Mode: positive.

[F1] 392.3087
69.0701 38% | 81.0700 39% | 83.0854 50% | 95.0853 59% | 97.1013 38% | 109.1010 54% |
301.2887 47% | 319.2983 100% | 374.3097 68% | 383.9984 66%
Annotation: Fragments with one fitting formula: 109.1010 C8H13+, 95.0853 C7H11+, 83.0854 C6H11+, 81.0700 C6H9+, 69.0701 C5H9+. Observed at 10.4 min.

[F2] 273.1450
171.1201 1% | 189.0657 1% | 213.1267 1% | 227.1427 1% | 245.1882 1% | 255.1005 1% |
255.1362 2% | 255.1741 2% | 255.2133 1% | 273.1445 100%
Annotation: Ion formula C15H22NaO3+; adduct and structure open. This ion alone may not settle the call. Observed at 7.0 min.

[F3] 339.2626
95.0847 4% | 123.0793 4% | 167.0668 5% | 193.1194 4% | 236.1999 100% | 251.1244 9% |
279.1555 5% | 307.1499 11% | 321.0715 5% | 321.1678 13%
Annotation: Best ion formula, uncertain: C19H35N2O3+. Observed at 6.1 min.

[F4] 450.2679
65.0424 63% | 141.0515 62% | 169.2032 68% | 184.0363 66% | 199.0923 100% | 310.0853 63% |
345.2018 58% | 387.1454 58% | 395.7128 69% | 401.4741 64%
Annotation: Best ion formula, uncertain: C21H40NO9+. This ion alone may not settle the call. Observed at 7.0 min.

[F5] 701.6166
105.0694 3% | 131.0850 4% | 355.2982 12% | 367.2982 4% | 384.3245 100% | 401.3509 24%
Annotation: [M+H]+ of C44H80N2O4; a weak lead is CCCCCCC(O)CCCCCCCCCCC(=O)NCc1cccc(CNC(=O)CCCCCCCCCCC(O)CCCCCC)c1 or something close to it. Observed at 11.3 min.
Candidates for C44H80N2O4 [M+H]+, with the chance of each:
  CCCCCCC(O)CCCCCCCCCCC(=O)NCc1cccc(CNC(=O)CCCCCCCCCCC(O)CCCCCC)c1: 0.53
  none of these: 0.47

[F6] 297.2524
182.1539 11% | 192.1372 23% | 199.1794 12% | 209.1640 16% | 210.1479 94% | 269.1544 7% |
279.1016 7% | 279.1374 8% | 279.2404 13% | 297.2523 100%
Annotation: Likely formula C17H32N2O2 ([M+H]+, ion C17H33N2O2+). Observed at 6.9 min.

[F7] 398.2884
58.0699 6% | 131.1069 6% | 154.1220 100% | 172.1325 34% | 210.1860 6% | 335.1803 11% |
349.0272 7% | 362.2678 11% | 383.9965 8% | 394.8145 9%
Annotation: Losses from the precursor: 2 H2O to 362.2678. Best ion formula, uncertain: C22H40NO5+. Observed at 7.5 min.

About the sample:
Source given for the study: environmental samples
Acquired on: LTQ Orbitrap Elite
Study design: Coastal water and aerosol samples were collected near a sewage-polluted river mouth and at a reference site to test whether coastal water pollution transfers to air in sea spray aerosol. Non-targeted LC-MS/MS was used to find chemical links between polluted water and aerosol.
Material: sea spray aerosol on filter
Project: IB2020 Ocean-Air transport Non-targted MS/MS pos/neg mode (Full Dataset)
